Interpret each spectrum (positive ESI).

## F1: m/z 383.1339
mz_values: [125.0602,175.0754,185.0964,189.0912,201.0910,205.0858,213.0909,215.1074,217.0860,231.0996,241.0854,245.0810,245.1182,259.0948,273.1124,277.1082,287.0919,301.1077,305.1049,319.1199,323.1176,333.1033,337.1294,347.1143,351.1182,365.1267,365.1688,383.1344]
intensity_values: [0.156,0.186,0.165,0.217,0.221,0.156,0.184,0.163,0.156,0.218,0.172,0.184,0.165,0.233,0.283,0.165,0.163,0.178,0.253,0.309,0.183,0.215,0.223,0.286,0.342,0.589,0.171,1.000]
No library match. Formula: undetermined. Precursor loses 2 H2O to 347.1143, CH2O2 to 337.1294, CH2O2 + H2O to 319.1199. Fragments with one fitting formula: 125.0602 C7H9O2+. Retention time: 4.0 min.

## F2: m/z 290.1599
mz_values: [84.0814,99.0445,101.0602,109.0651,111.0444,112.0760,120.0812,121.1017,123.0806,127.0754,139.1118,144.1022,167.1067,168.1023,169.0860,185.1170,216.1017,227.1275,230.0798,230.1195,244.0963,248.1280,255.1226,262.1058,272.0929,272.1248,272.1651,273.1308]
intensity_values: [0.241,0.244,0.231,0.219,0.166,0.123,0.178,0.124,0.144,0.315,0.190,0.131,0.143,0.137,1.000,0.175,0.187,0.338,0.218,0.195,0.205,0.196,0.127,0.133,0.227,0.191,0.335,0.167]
annotation: ["C5H10N+","C5H7O2+","C5H9O2+","C7H9O+","C6H7O2+","C6H10NO+","C8H10N+","C9H13+","C8H11O+","C7H11O2+","C9H15O+","C7H14NO2+","C10H15O2+","C9H14NO2+","C9H13O3+","C10H17O3+",null,"C12H19O4+ (CH5NO2 lost)","C10H14O6+•",null,null,null,"C13H19O5+ (H2O + NH3 lost)",null,null,null,null,null]
Ion formula probably C13H24NO6+. (p = 0.83). Retention time: 4.0 min.

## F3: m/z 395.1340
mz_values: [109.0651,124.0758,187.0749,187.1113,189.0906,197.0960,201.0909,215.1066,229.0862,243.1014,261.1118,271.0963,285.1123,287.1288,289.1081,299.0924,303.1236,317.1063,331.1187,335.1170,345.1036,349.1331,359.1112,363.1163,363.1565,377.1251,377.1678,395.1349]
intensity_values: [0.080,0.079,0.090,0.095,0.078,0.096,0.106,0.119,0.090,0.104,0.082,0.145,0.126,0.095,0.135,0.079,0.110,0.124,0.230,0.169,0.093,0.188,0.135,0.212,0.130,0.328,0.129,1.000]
annotation: ["C7H9O+",null,null,null,"C12H13O2+","C14H13O+","C13H13O2+","C14H15O2+","C14H13O3+","C15H15O3+",null,null,"C17H17O4+","C17H19O4+","C16H17O5+","C17H15O5+ (C2H8O4 lost)","C17H19O5+ (C2H4O4 lost)",null,"C18H19O6+ (CH2O2 + H2O lost)",null,null,null,null,null,null,"C19H21O8+ (H2O lost)",null,"C19H23O9+ (precursor)"]
Likely formula C19H22O9 ([M+H]+, ion C19H23O9+). (p = 0.87). Retention time: 4.0 min.

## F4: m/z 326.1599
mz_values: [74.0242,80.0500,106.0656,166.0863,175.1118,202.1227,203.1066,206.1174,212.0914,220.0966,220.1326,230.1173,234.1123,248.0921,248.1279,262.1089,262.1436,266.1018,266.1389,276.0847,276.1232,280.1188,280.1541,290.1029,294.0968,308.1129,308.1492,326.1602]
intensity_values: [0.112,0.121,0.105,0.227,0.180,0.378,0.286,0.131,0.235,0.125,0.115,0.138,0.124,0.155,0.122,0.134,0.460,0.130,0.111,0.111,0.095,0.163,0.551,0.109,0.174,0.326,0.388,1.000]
annotation: ["C2H4NO2+","C5H6N+","C7H8N+","C9H12NO2+","C12H15O+","C13H16NO+","C13H15O2+","C12H16NO2+",null,"C12H14NO3+",null,"C14H16NO2+ (C2H8O4 lost)","C13H16NO3+ (C3H8O3 lost)","C13H14NO4+ (C3H10O2 lost)",null,"C14H16NO4+ (C2H8O2 lost)","C15H20NO3+ (CH2O2 + H2O lost)",null,"C14H20NO4+ (C2H4O2 lost)",null,"C15H18NO4+ (CH6O2 lost)","C14H18NO5+ (C2H6O lost)",null,null,null,null,null,"C16H24NO6+ (precursor)"]
Likely formula C16H23NO6 ([M+H]+, ion C16H24NO6+). Likely class: Carboxylic acids and derivatives. (p = 0.92). Retention time: 4.1 min.
Possible structures for C16H23NO6 [M+H]+ (probability): 9% COC(=O)CC1C(C(C)=CC=CC(C)C(=O)O)CNC1C(=O)O (in silico); 6% CC(=CC=CC(C)(C)C(=O)O)C1CNC(C(=O)O)C1CC(=O)O; 3% COC(=O)C(C)C=CC=C(C)C1CNC(C(=O)O)C1CC(=O)O (in silico); 82% not listed

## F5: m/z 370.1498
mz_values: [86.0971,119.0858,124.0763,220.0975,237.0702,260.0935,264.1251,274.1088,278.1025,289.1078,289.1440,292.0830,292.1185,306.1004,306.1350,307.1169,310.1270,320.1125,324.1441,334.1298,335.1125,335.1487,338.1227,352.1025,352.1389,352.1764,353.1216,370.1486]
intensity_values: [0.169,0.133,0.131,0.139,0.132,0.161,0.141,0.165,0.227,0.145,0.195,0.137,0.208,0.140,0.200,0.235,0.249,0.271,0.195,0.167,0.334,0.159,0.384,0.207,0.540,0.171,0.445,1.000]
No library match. Formula: undetermined. Precursor loses 2 H2O to 334.1298, CH2O2 to 324.1441, CH2O2 + H2O to 306.1350. Fragments with one fitting formula: 124.0763 C7H10NO+, 119.0858 C9H11+, 86.0971 C5H12N+. Commonly read as 86.0971 (leucine or isoleucine immonium), though other structures fit. Retention time: 4.1 min.

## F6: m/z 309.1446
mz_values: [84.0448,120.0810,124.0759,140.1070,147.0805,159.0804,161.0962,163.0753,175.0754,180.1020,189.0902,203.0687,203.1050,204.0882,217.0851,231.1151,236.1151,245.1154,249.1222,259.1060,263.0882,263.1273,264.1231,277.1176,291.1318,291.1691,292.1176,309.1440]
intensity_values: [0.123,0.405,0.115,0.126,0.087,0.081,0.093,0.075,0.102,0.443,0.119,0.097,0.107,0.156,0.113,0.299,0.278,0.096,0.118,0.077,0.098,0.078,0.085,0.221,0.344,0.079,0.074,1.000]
annotation: ["C4H6NO+","C8H10N+","C7H10NO+","C8H14NO+","C10H11O+","C11H11O+","C11H13O+","C10H11O2+","C11H11O2+","C10H14NO2+",null,null,null,"C8H14NO5+",null,null,null,null,null,null,null,null,"C14H18NO4+ (CH3NO lost)",null,null,null,null,"C15H21N2O5+ (precursor)"]
Likely formula C15H20N2O5 ([M+H]+, ion C15H21N2O5+). (p = 0.81). Retention time: 4.1 min.
Possible structures for C15H20N2O5 [M+H]+ (probability): 10% COC(=O)CC(N)C(=O)NC(Cc1ccccc1)C(=O)OC; 5% COC(=O)C(Cc1ccccc1)NC(=O)CCC(N)C(=O)O (in silico); 3% Cc1ccc(CC(NC(=O)CCC(N)C(=O)O)C(=O)O)cc1 (in silico); 82% not listed

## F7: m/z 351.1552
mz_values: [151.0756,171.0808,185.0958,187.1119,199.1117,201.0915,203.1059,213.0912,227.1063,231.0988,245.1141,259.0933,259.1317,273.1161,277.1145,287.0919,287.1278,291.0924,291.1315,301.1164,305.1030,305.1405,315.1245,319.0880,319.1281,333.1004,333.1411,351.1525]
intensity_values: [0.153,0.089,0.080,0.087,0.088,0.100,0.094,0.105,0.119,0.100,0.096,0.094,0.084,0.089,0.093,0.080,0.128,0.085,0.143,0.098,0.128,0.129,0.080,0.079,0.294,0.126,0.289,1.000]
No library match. Formula: undetermined. Retention time: 4.1 min.

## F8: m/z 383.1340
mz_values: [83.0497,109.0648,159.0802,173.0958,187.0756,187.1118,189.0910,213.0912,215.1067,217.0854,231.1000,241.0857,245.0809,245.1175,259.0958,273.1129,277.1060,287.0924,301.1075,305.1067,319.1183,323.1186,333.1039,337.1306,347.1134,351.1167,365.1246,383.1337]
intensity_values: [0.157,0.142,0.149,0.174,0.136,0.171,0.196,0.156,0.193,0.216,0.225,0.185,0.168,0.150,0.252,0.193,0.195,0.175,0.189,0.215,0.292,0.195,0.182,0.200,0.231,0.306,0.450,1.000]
annotation: ["C5H7O+","C7H9O+","C11H11O+","C12H13O+","C12H11O2+","C13H15O+","C12H13O2+","C14H13O2+","C14H15O2+",null,null,"C15H13O3+","C14H13O4+","C15H17O3+",null,"C16H17O4+",null,"C16H15O5+ (C2H8O4 lost)","C17H17O5+ (CH6O4 lost)",null,"C17H19O6+ (CH2O2 + H2O lost)",null,null,null,"C18H19O7+ (2 H2O lost)",null,"C18H21O8+ (H2O lost)","C18H23O9+ (precursor)"]
Likely formula C18H22O9 ([M+H]+, ion C18H23O9+). (p = 0.88). Retention time: 4.1 min.

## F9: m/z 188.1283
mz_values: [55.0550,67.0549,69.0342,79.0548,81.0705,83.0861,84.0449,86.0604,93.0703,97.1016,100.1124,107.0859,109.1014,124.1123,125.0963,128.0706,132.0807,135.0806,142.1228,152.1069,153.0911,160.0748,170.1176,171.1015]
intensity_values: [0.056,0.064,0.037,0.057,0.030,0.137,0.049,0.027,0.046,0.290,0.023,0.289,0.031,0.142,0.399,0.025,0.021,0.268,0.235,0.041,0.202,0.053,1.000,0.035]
annotation: ["C4H7+","C5H7+",null,"C6H7+",null,"C6H11+","C4H6NO+",null,"C7H9+ (C2H9NO3 lost)","C7H13+ (C2H5NO3 lost)",null,"C8H11+ (CH7NO3 lost)",null,"C8H14N+ (CH2O2 + H2O lost)","C8H13O+ (CH5NO2 lost)",null,null,"C9H11O+ (2 H2O + NH3 lost)","C8H16NO+ (CH2O2 lost)","C9H14NO+ (2 H2O lost)","C9H13O2+ (H2O + NH3 lost)",null,"C9H16NO2+ (H2O lost)",null]
[M+H]+ of C9H17NO3; best candidate, uncertain: 9-amino-9-oxononanoic acid, NC(=O)CCCCCCCC(=O)O. Likely class: Fatty Acyls. (p = 0.52). Retention time: 4.1 min.
Possible structures for C9H17NO3 [M+H]+ (probability): 52% 9-amino-9-oxononanoic acid, NC(=O)CCCCCCCC(=O)O; 7% 8-amino-7-oxononanoic acid, CC(N)C(=O)CCCCCC(=O)O; 5% 8-amino-2-methyl-8-oxooctanoic acid, CC(CCCCCC(N)=O)C(=O)O; 36% not listed

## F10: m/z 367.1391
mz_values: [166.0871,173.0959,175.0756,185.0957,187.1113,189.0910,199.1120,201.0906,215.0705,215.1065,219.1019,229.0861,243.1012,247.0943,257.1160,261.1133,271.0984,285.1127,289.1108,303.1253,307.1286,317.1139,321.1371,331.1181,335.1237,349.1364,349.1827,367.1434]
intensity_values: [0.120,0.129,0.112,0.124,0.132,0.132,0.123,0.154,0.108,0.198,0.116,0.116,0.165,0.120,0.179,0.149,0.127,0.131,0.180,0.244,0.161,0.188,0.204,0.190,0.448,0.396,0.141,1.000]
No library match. Formula: undetermined. Precursor loses 2 H2O to 331.1181. Fragments with one fitting formula: 166.0871 C9H12NO2+. Retention time: 4.1 min.

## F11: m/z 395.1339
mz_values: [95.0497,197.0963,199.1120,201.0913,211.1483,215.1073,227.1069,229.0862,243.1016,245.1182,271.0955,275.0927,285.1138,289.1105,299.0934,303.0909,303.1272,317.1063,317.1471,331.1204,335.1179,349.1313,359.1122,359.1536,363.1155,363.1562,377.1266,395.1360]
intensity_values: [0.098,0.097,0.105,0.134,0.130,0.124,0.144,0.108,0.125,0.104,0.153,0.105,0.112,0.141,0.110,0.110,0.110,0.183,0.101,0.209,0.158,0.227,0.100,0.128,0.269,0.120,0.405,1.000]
annotation: ["C6H7O+","C14H13O+","C14H15O+","C13H13O2+","C16H19+","C14H15O2+","C15H15O2+","C14H13O3+","C15H15O3+","C15H17O3+",null,"C15H15O5+","C17H17O4+",null,null,null,null,null,null,null,null,null,null,null,null,null,null,"C19H23O9+ (precursor)"]
Likely formula C19H22O9 ([M+H]+, ion C19H23O9+). (p = 0.86). Retention time: 4.1 min.

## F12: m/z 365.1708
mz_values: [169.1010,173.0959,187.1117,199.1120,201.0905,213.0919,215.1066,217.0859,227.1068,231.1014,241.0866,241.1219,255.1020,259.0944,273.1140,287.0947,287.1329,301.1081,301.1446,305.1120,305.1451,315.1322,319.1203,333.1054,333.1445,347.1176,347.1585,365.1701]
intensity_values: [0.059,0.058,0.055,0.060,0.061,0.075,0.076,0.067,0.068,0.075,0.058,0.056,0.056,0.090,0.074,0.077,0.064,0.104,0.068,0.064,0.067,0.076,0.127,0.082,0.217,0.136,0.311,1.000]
Ion formula C18H25N2O6+; adduct and structure open. A better scan would help confirm this. Retention time: 4.2 min.

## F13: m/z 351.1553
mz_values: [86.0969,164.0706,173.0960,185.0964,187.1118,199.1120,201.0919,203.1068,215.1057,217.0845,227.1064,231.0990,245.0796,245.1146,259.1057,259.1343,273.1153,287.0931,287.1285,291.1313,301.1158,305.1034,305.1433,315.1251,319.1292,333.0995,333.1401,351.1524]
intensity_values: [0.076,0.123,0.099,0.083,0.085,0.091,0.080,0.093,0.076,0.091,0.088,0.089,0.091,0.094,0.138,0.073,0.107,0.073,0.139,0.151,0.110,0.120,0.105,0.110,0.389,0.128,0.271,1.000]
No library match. Formula: undetermined. Precursor loses CH4O to 319.1292. Fragments with one fitting formula: 86.0969 C5H12N+. Commonly read as 86.0969 (leucine or isoleucine immonium), though other structures fit. Retention time: 4.2 min.

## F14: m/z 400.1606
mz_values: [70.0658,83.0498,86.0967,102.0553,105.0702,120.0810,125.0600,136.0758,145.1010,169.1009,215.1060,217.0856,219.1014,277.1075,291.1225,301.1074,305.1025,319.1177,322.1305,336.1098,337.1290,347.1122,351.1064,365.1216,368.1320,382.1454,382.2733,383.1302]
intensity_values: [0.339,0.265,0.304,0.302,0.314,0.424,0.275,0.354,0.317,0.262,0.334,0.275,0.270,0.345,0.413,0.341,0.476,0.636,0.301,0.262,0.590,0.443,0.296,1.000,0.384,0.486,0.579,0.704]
annotation: [null,"C5H7O+",null,null,"C8H9+",null,"C7H9O2+",null,"C11H13+","C13H13+",null,null,"C13H15O3+","C15H17O5+",null,"C17H17O5+ (CH9NO4 lost)","C16H17O6+ (C2H9NO3 lost)","C17H19O6+ (CH7NO3 lost)","C16H20NO6+ (C2H6O3 lost)","C16H18NO7+ (C2H8O2 lost)","C17H21O7+ (CH5NO2 lost)",null,null,null,null,null,null,null]
Ion formula probably C18H26NO9+. (p = 0.60). Retention time: 4.2 min.

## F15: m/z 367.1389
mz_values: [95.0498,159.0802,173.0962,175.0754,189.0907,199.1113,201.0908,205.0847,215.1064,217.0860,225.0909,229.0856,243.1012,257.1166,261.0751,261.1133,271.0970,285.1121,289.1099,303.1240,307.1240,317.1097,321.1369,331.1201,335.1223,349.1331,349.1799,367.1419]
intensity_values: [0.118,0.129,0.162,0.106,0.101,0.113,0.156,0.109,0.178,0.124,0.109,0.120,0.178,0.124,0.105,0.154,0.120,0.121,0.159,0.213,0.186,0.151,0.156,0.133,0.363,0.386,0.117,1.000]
annotation: ["C6H7O+","C11H11O+","C12H13O+","C11H11O2+","C12H13O2+",null,"C13H13O2+",null,"C14H15O2+","C13H13O3+","C15H13O2+",null,null,null,null,"C15H17O4+","C16H15O4+ (C2H8O4 lost)","C17H17O4+ (CH6O4 lost)",null,"C17H19O5+ (CH2O2 + H2O lost)",null,null,null,null,null,null,null,"C18H23O8+ (precursor)"]
Likely formula C18H22O8 ([M+H]+, ion C18H23O8+). (p = 0.94). Retention time: 4.2 min.

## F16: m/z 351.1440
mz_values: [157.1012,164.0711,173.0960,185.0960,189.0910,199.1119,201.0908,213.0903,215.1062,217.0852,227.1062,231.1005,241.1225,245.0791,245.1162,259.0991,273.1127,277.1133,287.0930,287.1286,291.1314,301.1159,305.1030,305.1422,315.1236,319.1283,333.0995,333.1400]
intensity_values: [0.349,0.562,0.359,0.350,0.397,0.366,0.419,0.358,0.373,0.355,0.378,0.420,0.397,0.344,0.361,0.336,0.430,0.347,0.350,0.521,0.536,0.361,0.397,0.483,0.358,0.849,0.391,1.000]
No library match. Formula: undetermined. Precursor loses 2 H2O to 315.1236, C2H6O to 305.1030, CH2O2 + H2O to 287.1286, C6H10O5 to 189.0910. Retention time: 4.3 min.

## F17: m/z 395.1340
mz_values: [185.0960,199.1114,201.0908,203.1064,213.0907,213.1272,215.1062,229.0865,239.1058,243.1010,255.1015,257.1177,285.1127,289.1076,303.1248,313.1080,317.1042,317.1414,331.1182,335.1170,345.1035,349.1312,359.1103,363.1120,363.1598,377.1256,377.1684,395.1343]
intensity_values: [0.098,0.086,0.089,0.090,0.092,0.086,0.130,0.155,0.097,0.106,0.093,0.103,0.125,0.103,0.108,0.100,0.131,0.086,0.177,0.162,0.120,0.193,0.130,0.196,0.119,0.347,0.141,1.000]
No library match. Formula: undetermined. Precursor loses H2O to 377.1256, CH2O2 + H2O to 331.1182. Retention time: 4.3 min.

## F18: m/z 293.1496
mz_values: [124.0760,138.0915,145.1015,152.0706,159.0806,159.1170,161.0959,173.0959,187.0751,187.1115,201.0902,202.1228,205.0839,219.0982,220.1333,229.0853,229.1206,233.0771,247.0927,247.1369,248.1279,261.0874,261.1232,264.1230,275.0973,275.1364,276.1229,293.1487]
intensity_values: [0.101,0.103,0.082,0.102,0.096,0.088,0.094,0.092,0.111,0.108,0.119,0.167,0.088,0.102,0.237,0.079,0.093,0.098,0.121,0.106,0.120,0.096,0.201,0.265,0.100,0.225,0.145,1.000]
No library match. Formula: undetermined. Precursor loses NH3 to 276.1229, CH4O to 261.1232, CH3NO to 248.1279. Fragments with one fitting formula: 159.1170 C12H15+, 159.0806 C11H11O+, 145.1015 C11H13+, 138.0915 C8H12NO+, 124.0760 C7H10NO+. Retention time: 4.3 min.

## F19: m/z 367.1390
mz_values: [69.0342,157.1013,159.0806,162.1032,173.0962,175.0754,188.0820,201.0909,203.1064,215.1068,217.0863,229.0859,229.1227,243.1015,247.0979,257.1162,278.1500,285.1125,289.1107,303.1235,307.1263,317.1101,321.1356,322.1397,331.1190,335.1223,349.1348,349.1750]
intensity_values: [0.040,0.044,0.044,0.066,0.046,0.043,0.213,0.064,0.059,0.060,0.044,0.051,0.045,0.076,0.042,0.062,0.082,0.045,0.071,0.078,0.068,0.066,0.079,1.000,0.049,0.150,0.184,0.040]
Likely formula C18H22O8 ([M+H]+, ion C18H23O8+). Retention time: 4.4 min.

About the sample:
Source given for the study: environmental samples
Sample: material: algae extract 5% in marine DOM; method: laboratory 7; extract: PPL solid-phase extraction
Dataset: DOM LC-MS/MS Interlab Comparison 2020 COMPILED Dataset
